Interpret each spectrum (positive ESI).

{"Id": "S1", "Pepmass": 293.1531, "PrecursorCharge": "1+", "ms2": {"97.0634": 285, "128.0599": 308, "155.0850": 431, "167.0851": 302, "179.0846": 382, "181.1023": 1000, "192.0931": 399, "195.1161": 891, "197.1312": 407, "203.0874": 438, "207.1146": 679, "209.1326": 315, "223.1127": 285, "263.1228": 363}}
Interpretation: Ion formula probably C20H21O2+. May be an in-source fragment. Elutes at 954 s.

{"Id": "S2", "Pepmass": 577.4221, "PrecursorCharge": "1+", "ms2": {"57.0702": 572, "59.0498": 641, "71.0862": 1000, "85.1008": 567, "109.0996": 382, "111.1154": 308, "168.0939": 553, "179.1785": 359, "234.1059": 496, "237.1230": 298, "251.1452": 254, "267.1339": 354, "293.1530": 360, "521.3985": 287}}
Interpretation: Ion formula probably C38H57O4+. This scan alone may not settle the call. Elutes at 954 s.

{"Id": "S3", "Pepmass": 419.3139, "PrecursorCharge": "1+", "ms2": {"45.0321": 86, "57.0698": [726, "C4H9+"], "71.0858": [590, "C5H11+"], "85.1025": 878, "121.1327": 22, "147.1878": 27, "149.0231": [1000, "C8H5O3+"], "149.8206": 33, "149.8419": 25, "173.1944": 44, "197.1323": [89, "C15H17+"], "227.1446": 37, "325.0749": 29, "403.1732": 25}}
Interpretation: [M+H]+ of C26H42O4; a weak lead is Diisononyl phthalate, CC(C)CCCCCCOC(=O)c1ccccc1C(=O)OCCCCCCC(C)C or something close to it. This scan alone may not settle the call. Elutes at 957 s.
Candidates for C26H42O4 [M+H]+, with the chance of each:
  Diisononyl phthalate, CC(C)CCCCCCOC(=O)c1ccccc1C(=O)OCCCCCCC(C)C (0.55)
  Bis(3,5,5-trimethylhexyl) phthalate, CC(CCOC(=O)c1ccccc1C(=O)OCCC(C)CC(C)(C)C)CC(C)(C)C (0.07)
  CC(C)CCCCCCCOC(=O)c1ccccc1C(=O)OCCCCCC(C)C (0.04)
  bis(2,6-dimethylheptyl) benzene-1,2-dicarboxylate, CC(C)CCCC(C)COC(=O)c1ccccc1C(=O)OCC(C)CCCC(C)C (0.03)
  not listed (0.31)

{"Id": "S4", "Pepmass": 552.4811, "PrecursorCharge": "1+", "ms2": {"45.0337": [667, "C2H5O+"], "57.0703": [428, "C4H9+"], "69.0708": [44, "C5H9+"], "71.0860": [615, "C5H11+"], "73.0453": 38, "73.0643": 38, "85.1015": [363, "C6H13+"], "89.0601": 1000, "97.1004": [42, "C7H13+"], "111.1178": 27, "133.0864": 596, "177.1112": 50, "239.1486": [46, "C10H23O6+"], "312.9450": 28}}
Interpretation: [M+NH4]+ of C30H62O7; a weak lead is CCCCCCCCCCCCCCCCCCOCCOCCOCCOCCOCCOCCO or something close to it. Class: Organooxygen compounds. Elutes at 958 s.
Candidates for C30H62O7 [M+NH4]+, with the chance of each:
  CCCCCCCCCCCCCCCCCCOCCOCCOCCOCCOCCOCCO (0.63)
  not listed (0.37)

{"Id": "S5", "Pepmass": 508.4544, "PrecursorCharge": "1+", "ms2": {"45.0338": [808, "C2H5O+"], "57.0695": [278, "C4H9+"], "71.0857": [606, "C5H11+"], "73.0658": [190, "C4H9O+"], "85.1016": [268, "C6H13+"], "87.0445": [40, "C4H7O2+"], "89.0602": 1000, "97.1005": [113, "C7H13+"], "100.0482": 61, "127.1474": [70, "C9H19+"], "133.0866": 396, "177.1112": 55, "239.1492": [46, "C10H23O6+"], "434.9137": 38}}
Interpretation: [M+NH4]+ of C28H58O6; a weak lead is 2-[2-[2-[2-(2-octadecoxyethoxy)ethoxy]ethoxy]ethoxy]ethanol, CCCCCCCCCCCCCCCCCCOCCOCCOCCOCCOCCO or something close to it. Elutes at 961 s.
Candidates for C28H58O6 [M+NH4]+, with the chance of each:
  2-[2-[2-[2-(2-octadecoxyethoxy)ethoxy]ethoxy]ethoxy]ethanol, CCCCCCCCCCCCCCCCCCOCCOCCOCCOCCOCCO (0.59)
  not listed (0.41)

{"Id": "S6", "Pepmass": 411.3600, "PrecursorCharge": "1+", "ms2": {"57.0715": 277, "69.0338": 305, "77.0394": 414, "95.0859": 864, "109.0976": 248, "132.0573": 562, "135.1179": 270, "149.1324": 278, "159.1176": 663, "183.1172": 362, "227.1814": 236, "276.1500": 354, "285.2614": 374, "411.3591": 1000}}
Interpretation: Tentative formulas, best first: C29H47O+, score 0.74. If C29H47O+: fragment formulas: 183.1172 C14H15+, 159.1176 C12H15+, 149.1324 C11H17+, 95.0859 C7H11+, 77.0394 C6H5+, 69.0338 C4H5O+. Elutes at 964 s.

{"Id": "S7", "Pepmass": 464.4284, "PrecursorCharge": "1+", "ms2": {"45.0336": [1000, "C2H5O+"], "45.0711": 21, "57.0701": [776, "C4H9+"], "71.0856": [228, "C5H11+"], "83.0848": 37, "85.1009": [328, "C6H13+"], "89.0601": 874, "90.0588": 20, "97.1007": [54, "C7H13+"], "109.0630": 35, "109.0988": 46, "133.0855": 142, "151.1104": 20, "171.1375": [730, "C10H19O2+"]}}
Interpretation: [M+NH4]+ of C26H54O5; a weak lead is 2-[2-[2-(2-octadecoxyethoxy)ethoxy]ethoxy]ethanol, CCCCCCCCCCCCCCCCCCOCCOCCOCCOCCO or something close to it. Elutes at 965 s.
Candidates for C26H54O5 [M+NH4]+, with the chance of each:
  2-[2-[2-(2-octadecoxyethoxy)ethoxy]ethoxy]ethanol, CCCCCCCCCCCCCCCCCCOCCOCCOCCOCCO (0.62)
  not listed (0.38)

{"Id": "S8", "Pepmass": 447.4016, "PrecursorCharge": "1+", "ms2": {"45.0331": [1000, "C2H5O+"], "57.0700": [408, "C4H9+"], "59.0293": 63, "59.0479": 68, "71.0864": [118, "C5H11+"], "73.0452": 114, "73.0640": [182, "C4H9O+"], "81.0323": 78, "81.0667": 52, "85.0639": [76, "C5H9O+"], "85.1010": [154, "C6H13+"], "89.0595": 302, "358.1811": 44, "439.9379": 46}}
Interpretation: Ion formula probably C26H55O5+. This scan alone may not settle the call. Elutes at 966 s.
Candidates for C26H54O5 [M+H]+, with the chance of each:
  2-[2-[2-(2-octadecoxyethoxy)ethoxy]ethoxy]ethanol, CCCCCCCCCCCCCCCCCCOCCOCCOCCOCCO (0.24)
  2-[2-(2-methoxy-3-octadecoxypropoxy)ethoxy]ethanol, CCCCCCCCCCCCCCCCCCOCC(COCCOCCO)OC (0.04)
  not listed (0.72)

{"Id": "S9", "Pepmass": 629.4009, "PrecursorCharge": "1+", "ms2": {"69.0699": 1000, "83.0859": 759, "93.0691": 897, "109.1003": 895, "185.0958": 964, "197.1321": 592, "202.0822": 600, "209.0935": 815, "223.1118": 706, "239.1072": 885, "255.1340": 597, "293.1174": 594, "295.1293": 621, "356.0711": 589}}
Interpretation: By mass alone: 83.0859 C6H11+, 69.0699 C5H9+. Elutes at 968 s.

{"Id": "S10", "Pepmass": 403.3758, "PrecursorCharge": "1+", "ms2": {"45.0333": [1000, "C2H5O+"], "57.0702": [421, "C4H9+"], "71.0860": [171, "C5H11+"], "73.0462": 53, "83.0860": [91, "C6H11+"], "85.0993": 80, "89.0589": 112, "110.8429": 18, "131.0455": 25, "139.1093": 75, "315.9471": 48, "333.3403": 26, "359.2338": 23, "386.9327": 186}}
Interpretation: Ion formula probably C24H51O4+. This scan alone may not settle the call. Elutes at 972 s.
Candidates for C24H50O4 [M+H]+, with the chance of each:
  2-[2-(2-octadecoxyethoxy)ethoxy]ethanol, CCCCCCCCCCCCCCCCCCOCCOCCOCCO (0.29)
  not listed (0.71)

{"Id": "S11", "Pepmass": 420.4028, "PrecursorCharge": "1+", "ms2": {"45.0335": [1000, "C2H5O+"], "45.0735": 24, "55.0528": 22, "57.0700": [441, "C4H9+"], "69.0700": 16, "71.0859": [168, "C5H11+"], "85.1017": [194, "C6H13+"], "89.0599": 715, "89.0881": 77, "89.1156": 16, "107.0841": 23, "133.0841": 41, "150.0245": 27, "151.0968": 23}}
Interpretation: [M+NH4]+ of C24H50O4; a weak lead is 2-[2-(2-octadecoxyethoxy)ethoxy]ethanol, CCCCCCCCCCCCCCCCCCOCCOCCOCCO or something close to it. Elutes at 973 s.
Candidates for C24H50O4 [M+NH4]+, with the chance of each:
  2-[2-(2-octadecoxyethoxy)ethoxy]ethanol, CCCCCCCCCCCCCCCCCCOCCOCCOCCO (0.58)
  not listed (0.42)

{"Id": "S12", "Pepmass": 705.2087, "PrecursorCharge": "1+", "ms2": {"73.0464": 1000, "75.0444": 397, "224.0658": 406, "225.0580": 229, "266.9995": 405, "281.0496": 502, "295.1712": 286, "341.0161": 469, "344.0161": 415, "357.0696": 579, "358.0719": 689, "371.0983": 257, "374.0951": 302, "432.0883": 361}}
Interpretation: Likely siloxane background ion. This scan alone may not settle the call. Elutes at 977 s.

{"Id": "S13", "Pepmass": 359.3498, "PrecursorCharge": "1+", "ms2": {"45.0342": [1000, "C2H5O+"], "45.0739": 18, "57.0696": [316, "C4H9+"], "71.0858": [259, "C5H11+"], "85.0998": 67, "97.1017": [230, "C7H13+"], "125.0963": [138, "C8H13O+"], "173.0889": 12, "209.0923": 108, "295.8751": 14, "326.9640": 164, "327.0292": 14}}
Interpretation: Likely formula C22H46O3 ([M+H]+, ion C22H47O3+). Elutes at 978 s.
Candidates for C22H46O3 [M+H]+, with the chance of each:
  2-(2-octadecoxyethoxy)ethanol, CCCCCCCCCCCCCCCCCCOCCOCCO (0.46)
  not listed (0.54)

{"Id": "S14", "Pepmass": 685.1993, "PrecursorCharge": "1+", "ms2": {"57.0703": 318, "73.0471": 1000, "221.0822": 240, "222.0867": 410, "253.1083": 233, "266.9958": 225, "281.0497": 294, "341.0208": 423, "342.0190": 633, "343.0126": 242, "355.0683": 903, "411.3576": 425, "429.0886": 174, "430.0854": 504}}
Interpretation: By mass alone: 57.0703 C4H9+. Elutes at 987 s.

{"Id": "S15", "Pepmass": 395.3650, "PrecursorCharge": "1+", "ms2": {"67.0547": [600, "C5H7+"], "69.0705": [262, "C5H9+"], "71.0859": [285, "C5H11+"], "79.0536": [266, "C6H7+"], "81.0698": [1000, "C6H9+"], "93.0694": [308, "C7H9+"], "97.1018": [431, "C7H13+"], "119.0857": [582, "C9H11+"], "121.1014": [353, "C9H13+"], "131.0851": [322, "C10H11+"], "133.1025": 366, "145.0993": 334, "147.1148": 638, "187.1500": 244}}
Interpretation: Likely formula C29H50O2 ([M+H-2H2O]+, ion C29H47+). Class: Steroids and steroid derivatives. Elutes at 1003 s.

{"Id": "S16", "Pepmass": 663.4498, "PrecursorCharge": "1+", "ms2": {"143.1077": 98, "225.1256": [119, "C9H22O4P+"], "271.0963": 192, "331.9648": 66, "349.1321": 201, "383.1382": 65, "437.9426": 81, "439.2004": 404, "440.2059": 170, "495.2647": [564, "C30H40O4P+"], "496.2618": 268, "551.3272": [1000, "C34H48O4P+"], "552.3304": 249, "607.3907": [679, "C38H56O4P+"]}}
Interpretation: [M+H]+ of C42H63O4P, probably Tris(2,4-di-tert-butylphenyl)phosphate, CC(C)(C)c1ccc(OP(=O)(Oc2ccc(C(C)(C)C)cc2C(C)(C)C)Oc2ccc(C(C)(C)C)cc2C(C)(C)C)c(C(C)(C)C)c1. Elutes at 1027 s.
Candidates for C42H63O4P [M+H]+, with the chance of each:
  Tris(2,4-di-tert-butylphenyl)phosphate, CC(C)(C)c1ccc(OP(=O)(Oc2ccc(C(C)(C)C)cc2C(C)(C)C)Oc2ccc(C(C)(C)C)cc2C(C)(C)C)c(C(C)(C)C)c1 (0.79)
  not listed (0.21)

{"Id": "S17", "Pepmass": 431.3501, "PrecursorCharge": "1+", "ms2": {"57.0703": [537, "C4H9+"], "69.0710": 278, "71.0847": [426, "C5H11+"], "81.0709": 253, "83.0855": [281, "C6H11+"], "95.0852": [289, "C7H11+"], "97.1015": [480, "C7H13+"], "151.0746": [475, "C9H11O2+"], "165.0549": [579, "C9H9O3+"], "167.0698": [1000, "C9H11O3+"], "179.0700": [328, "C10H11O3+"], "189.0902": [230, "C12H13O2+"], "193.0859": [413, "C11H13O3+"], "221.1178": [269, "C13H17O3+"]}}
Interpretation: Likely formula C28H46O3 ([M+H]+, ion C28H47O3+). Elutes at 1027 s.
Candidates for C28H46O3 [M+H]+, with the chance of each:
  CC(=CCC1=C(O)C(C)=C(C)C(=O)C1=O)CCCC(C)CCCC(C)CCCC(C)C (0.25)
  CC1=C(C)C2=C(CCC(C)(CCCC(C)CCCC(C)CCCC(C)C)O2)C(=O)C1=O (0.19)
  2-hexadecyl-2,7,8-trimethyl-3,4-dihydrochromene-5,6-dione, CCCCCCCCCCCCCCCCC1(C)CCC2=C(O1)C(C)=C(C)C(=O)C2=O (0.03)
  not listed (0.53)

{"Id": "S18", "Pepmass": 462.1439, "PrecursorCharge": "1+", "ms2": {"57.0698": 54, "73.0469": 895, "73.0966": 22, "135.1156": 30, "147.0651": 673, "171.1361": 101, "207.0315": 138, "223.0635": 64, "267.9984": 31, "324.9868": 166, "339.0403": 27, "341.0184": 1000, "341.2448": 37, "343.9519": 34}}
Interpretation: Likely siloxane background ion. Elutes at 1030 s.

{"Id": "S19", "Pepmass": 464.3555, "PrecursorCharge": "1+", "ms2": {"57.0697": [452, "C4H9+ (piece *CCCC)"], "73.0298": 104, "73.0463": 146, "99.1152": 51, "100.8810": 25, "147.0653": [52, "C6H11O4+"], "149.0606": 27, "171.1379": [1000, "C10H19O2+ (piece *CCOC(=O)C(CC)CCCC)"], "207.0298": 31, "287.8149": 24, "326.9873": 33, "342.0153": 35, "343.0138": 59, "461.9590": 18}}
Interpretation: [M+NH4]+ of C24H46O7, probably Tetraethylene glycol di(2-ethylhexanoate), CCCCC(CC)C(=O)OCCOCCOCCOCCOC(=O)C(CC)CCCC. This scan alone may not settle the call. Elutes at 1033 s.
Candidates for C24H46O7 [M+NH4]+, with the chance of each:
  Tetraethylene glycol di(2-ethylhexanoate), CCCCC(CC)C(=O)OCCOCCOCCOCCOC(=O)C(CC)CCCC (0.70)
  not listed (0.30)

{"Id": "S20", "Pepmass": 531.4043, "PrecursorCharge": "1+", "ms2": {"55.0543": [66, "C4H7+"], "57.0699": [508, "C4H9+"], "58.9938": 30, "61.0099": 34, "69.0708": [104, "C5H9+"], "71.0856": [340, "C5H11+"], "73.0285": [342, "C3H5O2+"], "77.0067": 35, "83.0848": 39, "85.1011": [180, "C6H13+"], "95.0864": [52, "C7H11+"], "99.1155": 89, "105.0010": [1000, "C3H5O2S+"], "123.0096": 40}}
Interpretation: [M+H]+ of C30H58O5S; probably CCCCCCCCCCCCOC(=O)CCSCCC(=O)OCCCCCCC(O)CCCCC or a near isomer. Elutes at 1051 s.
Candidates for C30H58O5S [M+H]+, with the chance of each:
  Didodecyl 3,3'-sulphinylbispropionate, CCCCCCCCCCCCOC(=O)CC[S+]([O-])CCC(=O)OCCCCCCCCCCCC (0.30)
  CCCCCCCCCCCCOC(=O)CCSCCC(=O)OCCCCCCC(O)CCCCC (0.05)
  CCCCCCCCCCCCOC(=O)CCSCC(O)C(=O)OCCCCCCCCCCCC (0.04)
  CC(C)CCCCCCCCCOC(=O)CC[S+]([O-])CCC(=O)OCCCCCCCCCC(C)C (in silico) (0.03)
  CCCCCCCCCCCCOC(=O)CCSCCC(=O)OCCCCCCCCCCCCO (in silico) (0.03)
  not listed (0.55)

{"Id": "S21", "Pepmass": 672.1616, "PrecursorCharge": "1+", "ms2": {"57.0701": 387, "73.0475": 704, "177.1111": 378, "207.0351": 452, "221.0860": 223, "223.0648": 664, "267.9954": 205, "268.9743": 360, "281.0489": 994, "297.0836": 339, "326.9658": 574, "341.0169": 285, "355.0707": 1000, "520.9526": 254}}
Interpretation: By mass alone: 57.0701 C4H9+. Elutes at 1055 s.

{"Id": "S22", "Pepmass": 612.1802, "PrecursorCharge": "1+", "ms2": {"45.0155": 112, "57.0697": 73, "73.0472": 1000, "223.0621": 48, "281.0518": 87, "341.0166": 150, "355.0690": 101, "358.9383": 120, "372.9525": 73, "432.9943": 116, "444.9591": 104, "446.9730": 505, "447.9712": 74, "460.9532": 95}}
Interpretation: Likely siloxane background ion. Elutes at 1065 s.

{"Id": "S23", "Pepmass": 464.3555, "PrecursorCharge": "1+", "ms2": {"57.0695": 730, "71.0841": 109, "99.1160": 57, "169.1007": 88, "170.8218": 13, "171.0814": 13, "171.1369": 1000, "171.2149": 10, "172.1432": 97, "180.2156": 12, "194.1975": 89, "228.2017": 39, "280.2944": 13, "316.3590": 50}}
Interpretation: Ion formula C24H50NO7+; adduct and structure open. This scan alone may not settle the call. Elutes at 1081 s.

{"Id": "S24", "Pepmass": 429.3697, "PrecursorCharge": "1+", "ms2": {"71.0861": [1000, "C5H11+"], "79.0536": [309, "C6H7+"], "81.0701": [565, "C6H9+"], "95.0878": 577, "97.1013": [295, "C7H13+"], "105.0690": [606, "C8H9+"], "115.0762": [734, "C6H11O2+"], "141.0892": 285, "149.1309": 382, "157.1037": 622, "189.1662": 253, "213.1637": [291, "C16H21+"], "247.2425": [354, "C18H31+"], "429.3674": 332}}
Interpretation: Ion formula probably C29H49O2+. Elutes at 1128 s.

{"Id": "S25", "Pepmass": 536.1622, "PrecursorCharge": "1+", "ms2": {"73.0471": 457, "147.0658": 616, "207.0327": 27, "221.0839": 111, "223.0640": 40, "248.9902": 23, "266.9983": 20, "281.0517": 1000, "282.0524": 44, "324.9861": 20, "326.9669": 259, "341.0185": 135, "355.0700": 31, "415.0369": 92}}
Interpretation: Likely siloxane background ion. Elutes at 1139 s.

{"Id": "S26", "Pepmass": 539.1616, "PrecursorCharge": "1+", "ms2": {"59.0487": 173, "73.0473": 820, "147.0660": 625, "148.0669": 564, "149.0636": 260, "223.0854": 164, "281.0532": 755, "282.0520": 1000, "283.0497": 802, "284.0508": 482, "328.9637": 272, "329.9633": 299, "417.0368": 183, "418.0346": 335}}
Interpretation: By mass alone: 59.0487 C3H7O+. Elutes at 1140 s.

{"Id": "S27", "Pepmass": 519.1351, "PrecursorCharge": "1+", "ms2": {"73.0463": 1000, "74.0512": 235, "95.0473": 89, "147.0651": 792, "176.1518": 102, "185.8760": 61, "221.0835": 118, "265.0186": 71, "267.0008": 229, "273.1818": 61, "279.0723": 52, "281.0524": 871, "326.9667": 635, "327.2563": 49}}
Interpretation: Likely siloxane background ion. Elutes at 1145 s.

{"Id": "S28", "Pepmass": 464.3555, "PrecursorCharge": "1+", "ms2": {"57.0702": [556, "C4H9+"], "85.0992": 23, "109.1013": [75, "C8H13+"], "171.1387": [1000, "C10H19O2+"], "171.1933": 14, "171.8391": 10, "171.8860": 10, "172.1434": 114, "264.1712": 25, "305.1229": 34, "357.2083": 99, "370.1866": 10, "460.9531": 54, "461.9492": 43}}
Interpretation: [M+NH4]+ of C24H46O7; probably Tetraethylene glycol di(2-ethylhexanoate), CCCCC(CC)C(=O)OCCOCCOCCOCCOC(=O)C(CC)CCCC or a near isomer. Elutes at 1152 s.
Candidates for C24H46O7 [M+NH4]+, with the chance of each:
  Tetraethylene glycol di(2-ethylhexanoate), CCCCC(CC)C(=O)OCCOCCOCCOCCOC(=O)C(CC)CCCC (0.37)
  not listed (0.63)

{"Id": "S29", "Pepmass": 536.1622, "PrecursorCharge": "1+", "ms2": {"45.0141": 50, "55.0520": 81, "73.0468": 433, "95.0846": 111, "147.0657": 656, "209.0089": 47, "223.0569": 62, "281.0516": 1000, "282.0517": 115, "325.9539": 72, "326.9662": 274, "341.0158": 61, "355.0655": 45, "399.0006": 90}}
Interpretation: Likely siloxane background ion. Elutes at 1175 s.

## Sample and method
Sample origin: Sandwithia guyanensis
Instrument: 6520 Quadrupole Time-of-Flight LC/MS
Preparation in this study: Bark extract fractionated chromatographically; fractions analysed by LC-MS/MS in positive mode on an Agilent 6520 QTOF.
Sample metadata: fraction: F13; material: bark
Data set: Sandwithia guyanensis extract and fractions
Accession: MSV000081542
